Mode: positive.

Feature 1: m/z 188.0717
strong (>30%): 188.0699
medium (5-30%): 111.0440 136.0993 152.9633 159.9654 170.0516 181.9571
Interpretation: The ion is C11H10NO2+. A better scan would help confirm this. tR 49 s.

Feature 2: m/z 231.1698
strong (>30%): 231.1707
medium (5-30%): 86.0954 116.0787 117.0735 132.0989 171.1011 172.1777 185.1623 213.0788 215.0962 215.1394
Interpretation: Ion C11H23N2O3+, likely [M+H]+ of C11H22N2O3; structure open. tR 56 s.

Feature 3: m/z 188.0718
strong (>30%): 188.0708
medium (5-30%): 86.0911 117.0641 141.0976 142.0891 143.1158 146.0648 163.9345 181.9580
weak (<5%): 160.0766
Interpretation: The ion is C11H10NO2+. A better scan would help confirm this. tR 51 s.

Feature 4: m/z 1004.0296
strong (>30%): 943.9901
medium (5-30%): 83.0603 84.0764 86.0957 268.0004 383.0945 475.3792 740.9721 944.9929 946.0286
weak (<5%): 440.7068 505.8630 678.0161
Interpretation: By mass alone: 86.0957 C5H12N+, 83.0603 C4H7N2+. No confident formula. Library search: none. tR 64 s.

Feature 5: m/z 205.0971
strong (>30%): 188.0695 [C11H10NO2+ loss of NH3] 205.0961 [C11H13N2O2+ precursor]
medium (5-30%): 144.0798 [C10H10N+ loss of CH3NO2] 146.0602 [C9H8NO+ loss of C2H5NO] 189.0763
weak (<5%): 159.0935
Interpretation: Likely Tryptophan, NC(Cc1c[nH]c2ccccc12)C(=O)O (C11H12N2O2, [M+H]+). Likely class: Indoles and derivatives. Estimated probability 0.82. tR 66 s.
Structure candidates for C11H12N2O2 [M+H]+, most likely first: Tryptophan, NC(Cc1c[nH]c2ccccc12)C(=O)O: 0.82 | something else: 0.18

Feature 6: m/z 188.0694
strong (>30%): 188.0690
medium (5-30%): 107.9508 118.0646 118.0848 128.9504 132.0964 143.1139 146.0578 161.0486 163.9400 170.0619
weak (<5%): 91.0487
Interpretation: Best ion formula, uncertain: C11H10NO2+. tR 48 s.

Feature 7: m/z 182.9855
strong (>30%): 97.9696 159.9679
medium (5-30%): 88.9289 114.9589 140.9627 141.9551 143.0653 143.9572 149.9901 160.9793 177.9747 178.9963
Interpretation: Reads as inorganic or metal-containing ion. Estimated probability 0.80. tR 46 s.

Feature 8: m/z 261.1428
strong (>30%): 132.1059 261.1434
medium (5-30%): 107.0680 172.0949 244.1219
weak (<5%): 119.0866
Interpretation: The ion is C11H21N2O5+. A better scan would help confirm this. tR 86 s.

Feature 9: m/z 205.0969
strong (>30%): 188.0701 [C11H10NO2+ loss of NH3] 205.0971 [C11H13N2O2+ precursor]
medium (5-30%): 144.0794 [C10H10N+ loss of CH3NO2] 159.0904 [C10H11N2+ tryptophan immonium] 189.0749
weak (<5%): 180.0384
Interpretation: Likely Tryptophan, NC(Cc1c[nH]c2ccccc12)C(=O)O (C11H12N2O2, [M+H]+). Likely class: Indoles and derivatives. Estimated probability 0.77. tR 70 s.
Structure candidates for C11H12N2O2 [M+H]+, most likely first: Tryptophan, NC(Cc1c[nH]c2ccccc12)C(=O)O: 0.77 | something else: 0.23

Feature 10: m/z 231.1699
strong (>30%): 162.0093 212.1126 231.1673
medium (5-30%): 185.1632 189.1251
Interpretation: Best ion formula, uncertain: C11H23N2O3+. tR 52 s.

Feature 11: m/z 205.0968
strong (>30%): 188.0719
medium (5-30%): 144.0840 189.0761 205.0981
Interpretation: The ion is C11H13N2O2+. A better scan would help confirm this. tR 72 s.

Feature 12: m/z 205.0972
strong (>30%): 188.0705 [C11H10NO2+ loss of NH3]
medium (5-30%): 146.0618 189.0737 205.0973 [C11H13N2O2+ precursor]
Interpretation: Likely Tryptophan, NC(Cc1c[nH]c2ccccc12)C(=O)O (C11H12N2O2, [M+H]+). A better scan would help confirm this. Estimated probability 0.72. tR 81 s.
Structure candidates for C11H12N2O2 [M+H]+, most likely first: Tryptophan, NC(Cc1c[nH]c2ccccc12)C(=O)O: 0.72 | something else: 0.28

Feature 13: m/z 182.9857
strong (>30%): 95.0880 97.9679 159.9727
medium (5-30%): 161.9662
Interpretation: Reads as inorganic or metal-containing ion. A better scan would help confirm this. Estimated probability 0.77. tR 50 s.

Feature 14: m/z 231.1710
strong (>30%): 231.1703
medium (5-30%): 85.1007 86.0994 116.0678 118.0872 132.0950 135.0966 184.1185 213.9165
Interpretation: The ion is C11H23N2O3+. A better scan would help confirm this. tR 73 s.

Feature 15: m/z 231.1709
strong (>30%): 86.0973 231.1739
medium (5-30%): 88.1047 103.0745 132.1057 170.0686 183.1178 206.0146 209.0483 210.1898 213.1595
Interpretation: Neutral losses: H2O to 213.1595. By mass alone: 86.0973 C5H12N+. No confident formula. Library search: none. tR 74 s.

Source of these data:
Sample origin: Homo sapiens
Acquired on: maXis
Preparation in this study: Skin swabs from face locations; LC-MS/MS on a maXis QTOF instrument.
Treatment: Colgate facial cleanser
Time: day 14, 0 hours after use
Material: facial skin swab
Dataset: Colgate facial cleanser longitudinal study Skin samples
